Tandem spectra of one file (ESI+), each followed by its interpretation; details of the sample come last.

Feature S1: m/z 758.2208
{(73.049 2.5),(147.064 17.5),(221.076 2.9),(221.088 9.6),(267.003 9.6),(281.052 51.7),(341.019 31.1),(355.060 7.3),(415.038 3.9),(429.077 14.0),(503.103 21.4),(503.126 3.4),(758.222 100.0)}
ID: Likely siloxane background ion. Confidence 0.95. RT 1785 s.

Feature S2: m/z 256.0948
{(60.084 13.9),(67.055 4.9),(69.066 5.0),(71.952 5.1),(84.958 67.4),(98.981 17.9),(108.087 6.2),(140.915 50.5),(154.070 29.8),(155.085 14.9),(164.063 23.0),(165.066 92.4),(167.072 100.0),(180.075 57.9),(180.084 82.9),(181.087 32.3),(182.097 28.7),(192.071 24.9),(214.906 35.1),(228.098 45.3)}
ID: Best ion formula, uncertain: C10H19KNO4+. Another ion of the same compound would help confirm this. RT 1791 s.

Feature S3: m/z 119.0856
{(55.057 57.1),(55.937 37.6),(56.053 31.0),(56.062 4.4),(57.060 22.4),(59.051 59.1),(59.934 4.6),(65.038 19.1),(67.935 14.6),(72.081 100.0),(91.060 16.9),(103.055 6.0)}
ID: Small ions: 103.055 C8H7+, 65.038 C5H5+. RT 1792 s.

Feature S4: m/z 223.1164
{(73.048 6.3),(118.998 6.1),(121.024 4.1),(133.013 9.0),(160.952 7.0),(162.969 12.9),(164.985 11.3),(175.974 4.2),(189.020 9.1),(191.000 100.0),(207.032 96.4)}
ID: Likely siloxane background ion. Confidence 0.95. RT 1793 s.

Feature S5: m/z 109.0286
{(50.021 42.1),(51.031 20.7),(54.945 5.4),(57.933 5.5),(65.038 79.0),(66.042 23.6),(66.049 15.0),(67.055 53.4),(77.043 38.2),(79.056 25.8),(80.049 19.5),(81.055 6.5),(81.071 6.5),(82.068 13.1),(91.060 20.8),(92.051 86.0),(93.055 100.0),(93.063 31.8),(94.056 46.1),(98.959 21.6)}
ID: Neutral losses: CO2 to 65.038. RT 1797 s.

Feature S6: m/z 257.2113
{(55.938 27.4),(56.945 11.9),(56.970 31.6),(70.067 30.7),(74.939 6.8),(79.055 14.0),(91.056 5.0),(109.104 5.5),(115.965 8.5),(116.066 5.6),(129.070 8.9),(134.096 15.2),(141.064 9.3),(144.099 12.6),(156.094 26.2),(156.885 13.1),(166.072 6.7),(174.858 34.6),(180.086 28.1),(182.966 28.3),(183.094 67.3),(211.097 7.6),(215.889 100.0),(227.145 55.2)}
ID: Unknown. RT 1803 s.

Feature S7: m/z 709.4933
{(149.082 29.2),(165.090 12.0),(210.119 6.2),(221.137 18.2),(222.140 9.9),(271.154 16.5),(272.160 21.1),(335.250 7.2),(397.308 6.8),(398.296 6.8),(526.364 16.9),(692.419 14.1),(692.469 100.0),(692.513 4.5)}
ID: C36H70NO12+; most likely C36H66O12 as [M+NH4]+. No structure assigned. What was isolated is the M+1 isotope of that ion. Confidence 0.76. RT 1826 s.

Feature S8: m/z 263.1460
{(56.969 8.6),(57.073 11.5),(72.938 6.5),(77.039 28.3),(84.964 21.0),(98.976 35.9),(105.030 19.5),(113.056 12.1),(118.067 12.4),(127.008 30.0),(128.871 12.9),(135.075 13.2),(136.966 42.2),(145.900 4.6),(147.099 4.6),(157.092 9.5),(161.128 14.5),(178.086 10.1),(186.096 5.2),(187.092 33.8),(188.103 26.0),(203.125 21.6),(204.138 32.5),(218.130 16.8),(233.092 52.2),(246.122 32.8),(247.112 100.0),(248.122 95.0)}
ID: Neutral losses: C2H4O2 to 203.125. Small ions: 77.039 C6H5+. RT 1827 s.

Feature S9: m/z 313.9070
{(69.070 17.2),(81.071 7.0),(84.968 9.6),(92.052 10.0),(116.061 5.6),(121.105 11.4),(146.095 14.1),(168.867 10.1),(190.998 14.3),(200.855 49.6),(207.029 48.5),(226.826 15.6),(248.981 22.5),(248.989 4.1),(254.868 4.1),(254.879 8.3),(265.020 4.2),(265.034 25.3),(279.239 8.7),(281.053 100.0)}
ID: Small ions: 81.071 C6H9+, 69.070 C5H9+. RT 1830 s.

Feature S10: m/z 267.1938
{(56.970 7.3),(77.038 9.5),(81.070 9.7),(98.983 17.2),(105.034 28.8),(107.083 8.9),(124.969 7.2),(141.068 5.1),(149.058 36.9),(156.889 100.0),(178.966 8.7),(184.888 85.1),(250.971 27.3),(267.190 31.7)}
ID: Small ions: 81.070 C6H9+, 77.038 C6H5+. RT 1845 s.

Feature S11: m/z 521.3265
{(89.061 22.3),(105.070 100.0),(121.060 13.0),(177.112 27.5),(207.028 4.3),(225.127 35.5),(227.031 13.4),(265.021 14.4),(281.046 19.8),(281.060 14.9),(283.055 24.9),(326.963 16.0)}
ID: Small ions: 105.070 C8H9+, 89.061 C4H9O2+. RT 1845 s.

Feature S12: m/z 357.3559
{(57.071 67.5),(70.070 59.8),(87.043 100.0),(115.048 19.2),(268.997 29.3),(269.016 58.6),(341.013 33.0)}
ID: Small ions: 87.043 C4H7O2+, 57.071 C4H9+. RT 1849 s.

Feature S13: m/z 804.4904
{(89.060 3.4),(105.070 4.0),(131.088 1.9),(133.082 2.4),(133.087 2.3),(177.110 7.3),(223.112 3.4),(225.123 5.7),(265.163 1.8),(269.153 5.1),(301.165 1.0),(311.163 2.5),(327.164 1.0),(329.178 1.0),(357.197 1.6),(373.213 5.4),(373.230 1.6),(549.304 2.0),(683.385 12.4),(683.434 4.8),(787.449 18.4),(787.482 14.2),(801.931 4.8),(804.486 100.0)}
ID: Small ions: 105.070 C8H9+, 89.060 C4H9O2+. RT 1852 s.

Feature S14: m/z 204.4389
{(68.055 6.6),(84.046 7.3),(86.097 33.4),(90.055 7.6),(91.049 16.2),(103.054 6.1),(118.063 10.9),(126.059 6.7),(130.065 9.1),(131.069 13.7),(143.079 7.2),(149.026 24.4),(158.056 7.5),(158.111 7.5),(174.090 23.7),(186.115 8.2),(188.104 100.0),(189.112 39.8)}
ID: No annotation. RT 1856 s.

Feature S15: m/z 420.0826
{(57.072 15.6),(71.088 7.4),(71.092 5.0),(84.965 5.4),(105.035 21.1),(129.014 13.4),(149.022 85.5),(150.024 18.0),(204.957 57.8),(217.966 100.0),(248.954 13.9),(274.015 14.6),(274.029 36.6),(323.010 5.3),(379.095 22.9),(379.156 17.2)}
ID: Tentative formulas, best first: C16H17F3N3O5S+, score 0.54. Top candidate: [M+H]+ of C16H16F3N3O5S. If C16H17F3N3O5S+: fragments: 323.010 C14H6F3N2O2S+, 149.022 C6H4F3O+, 105.035 C4H6FO2+. RT 1856 s.

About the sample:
Source given for the study: vinegar
MS platform: Agilent 5977B,  TripleTOF5600
Material: commercial vinegar
Title: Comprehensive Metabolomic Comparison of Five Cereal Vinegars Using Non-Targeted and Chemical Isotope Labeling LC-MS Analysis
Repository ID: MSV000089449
